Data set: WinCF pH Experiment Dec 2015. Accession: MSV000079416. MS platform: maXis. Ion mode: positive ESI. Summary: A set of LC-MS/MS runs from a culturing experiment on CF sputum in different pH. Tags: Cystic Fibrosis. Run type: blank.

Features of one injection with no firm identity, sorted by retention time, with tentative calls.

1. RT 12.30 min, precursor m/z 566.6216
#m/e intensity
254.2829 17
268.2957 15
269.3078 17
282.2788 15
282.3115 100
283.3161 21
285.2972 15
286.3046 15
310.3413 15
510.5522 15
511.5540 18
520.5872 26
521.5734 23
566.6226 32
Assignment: Ion formula probably C38H80NO+. Some main peaks are unassigned, so the spectrum may be mixed.

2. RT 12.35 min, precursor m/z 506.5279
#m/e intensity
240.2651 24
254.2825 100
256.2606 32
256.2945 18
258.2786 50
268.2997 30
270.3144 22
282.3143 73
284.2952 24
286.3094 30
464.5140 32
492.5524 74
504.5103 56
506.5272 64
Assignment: Ion formula probably C34H68NO+.

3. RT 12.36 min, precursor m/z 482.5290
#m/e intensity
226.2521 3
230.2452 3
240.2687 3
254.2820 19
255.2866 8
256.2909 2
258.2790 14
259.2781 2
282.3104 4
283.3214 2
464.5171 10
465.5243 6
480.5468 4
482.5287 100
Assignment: Likely formula C32H67NO ([M+H]+, ion C32H68NO+). Confidence 0.83.
Peak formulas, by exact mass: 226.2521 C15H32N+; 240.2687 C16H34N+; 254.2820 C17H36N+; 258.2790 C16H36NO+; 464.5171 C32H66N+; 482.5287 precursor
Chance of each structure for C32H67NO [M+H]+: N-hexadecylhexadecan-1-amine oxide, CCCCCCCCCCCCCCCC[NH+]([O-])CCCCCCCCCCCCCCCC: 0.26; CCCCCCCCCCCCCCCCCC[NH+]([O-])CCCCCCCCCCCCCC (in silico): 0.05; none of these: 0.69

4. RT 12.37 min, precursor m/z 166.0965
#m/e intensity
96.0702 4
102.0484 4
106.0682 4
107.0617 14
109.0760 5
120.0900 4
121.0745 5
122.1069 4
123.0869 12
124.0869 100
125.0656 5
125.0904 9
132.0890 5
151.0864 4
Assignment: Likely formula C8H11N3O ([M+H]+, ion C8H12N3O+). This scan alone may not settle the call. Confidence 0.92.
Peak formulas, by exact mass: 109.0760 C6H9N2+; 121.0745 C7H9N2+; 124.0869 C6H10N3+

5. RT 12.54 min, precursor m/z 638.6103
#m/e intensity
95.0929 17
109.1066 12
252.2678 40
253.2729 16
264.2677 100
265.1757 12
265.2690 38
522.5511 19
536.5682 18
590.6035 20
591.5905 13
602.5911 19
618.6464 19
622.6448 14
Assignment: Neutral losses: 2 H2O to 602.5911.

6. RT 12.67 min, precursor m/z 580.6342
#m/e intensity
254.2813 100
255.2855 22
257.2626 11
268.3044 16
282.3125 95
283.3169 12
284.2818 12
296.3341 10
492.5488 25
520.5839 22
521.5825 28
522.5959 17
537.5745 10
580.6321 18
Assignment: Ion formula probably C39H82NO+.

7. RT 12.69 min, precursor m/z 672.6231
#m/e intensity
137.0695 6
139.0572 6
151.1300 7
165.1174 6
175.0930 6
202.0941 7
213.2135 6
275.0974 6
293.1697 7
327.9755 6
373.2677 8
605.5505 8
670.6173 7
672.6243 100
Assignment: Composition C42H83NNaO3+; not identified further. Another ion of the same compound would help confirm this.

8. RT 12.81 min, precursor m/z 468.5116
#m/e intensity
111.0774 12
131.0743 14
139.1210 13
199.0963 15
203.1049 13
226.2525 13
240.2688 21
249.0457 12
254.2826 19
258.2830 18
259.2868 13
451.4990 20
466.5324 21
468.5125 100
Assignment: Ion formula probably C31H66NO+. This scan alone may not settle the call. Some main peaks are unassigned, so the spectrum may be mixed.

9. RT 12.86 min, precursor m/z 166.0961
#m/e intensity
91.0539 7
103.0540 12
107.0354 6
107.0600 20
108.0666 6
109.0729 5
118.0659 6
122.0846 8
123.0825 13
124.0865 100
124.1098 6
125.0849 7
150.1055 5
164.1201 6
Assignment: Likely formula C8H11N3O ([M+H]+, ion C8H12N3O+). Confidence 0.81.
Peak formulas, by exact mass: 91.0539 C7H7+; 107.0600 C6H7N2+; 124.0865 C6H10N3+
Chance of each structure for C8H11N3O [M+H]+: CC(=O)Nc1ccc(C)c(N)n1 (in silico): 0.04; CC(=O)Nc1nc(N)ccc1C (in silico): 0.03; CC(=O)Nc1cc(C)cc(N)n1 (in silico): 0.03; none of these: 0.90

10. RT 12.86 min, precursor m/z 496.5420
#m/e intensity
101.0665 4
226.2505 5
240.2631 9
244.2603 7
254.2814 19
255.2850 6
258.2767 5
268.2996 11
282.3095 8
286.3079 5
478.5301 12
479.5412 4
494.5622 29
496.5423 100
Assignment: Ion formula probably C33H70NO+.

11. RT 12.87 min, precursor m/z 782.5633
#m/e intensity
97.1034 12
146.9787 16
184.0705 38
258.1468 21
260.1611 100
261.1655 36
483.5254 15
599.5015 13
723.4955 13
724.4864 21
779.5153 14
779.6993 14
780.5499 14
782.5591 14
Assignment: Probably PC 36:4, C44H80NO8P, as [M+H]+.

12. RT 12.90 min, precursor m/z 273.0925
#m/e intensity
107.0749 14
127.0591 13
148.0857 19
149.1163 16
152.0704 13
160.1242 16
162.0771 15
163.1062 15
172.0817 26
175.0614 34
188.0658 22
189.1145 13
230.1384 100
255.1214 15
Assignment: Small ions: 149.1163 C7H17O3+.

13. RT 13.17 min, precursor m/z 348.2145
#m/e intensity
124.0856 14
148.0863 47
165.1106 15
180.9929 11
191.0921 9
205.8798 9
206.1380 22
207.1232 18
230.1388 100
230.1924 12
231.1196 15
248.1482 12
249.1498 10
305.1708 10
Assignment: Not annotated.

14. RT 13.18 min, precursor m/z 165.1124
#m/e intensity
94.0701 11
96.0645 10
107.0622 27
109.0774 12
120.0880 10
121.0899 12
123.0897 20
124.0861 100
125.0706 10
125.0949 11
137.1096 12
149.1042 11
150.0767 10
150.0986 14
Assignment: Composition C8H13N4+; not identified further. This scan alone may not settle the call.

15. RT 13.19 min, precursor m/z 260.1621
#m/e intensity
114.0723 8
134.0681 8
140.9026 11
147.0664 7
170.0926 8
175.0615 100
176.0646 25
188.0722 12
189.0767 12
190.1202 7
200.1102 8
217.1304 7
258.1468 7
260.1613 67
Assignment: Likely formula C16H21NO2 ([M+H]+, ion C16H22NO2+). Confidence 0.87.
Peak formulas, by exact mass: 175.0615 C10H9NO2+•; 189.0767 C11H11NO2+•; 260.1613 precursor
Chance of each structure for C16H21NO2 [M+H]+: 2-heptyl-3-hydroxy-4(1H)-Quinolone, CCCCCCCc1nc2ccccc2c(O)c1O: 0.15; none of these: 0.85
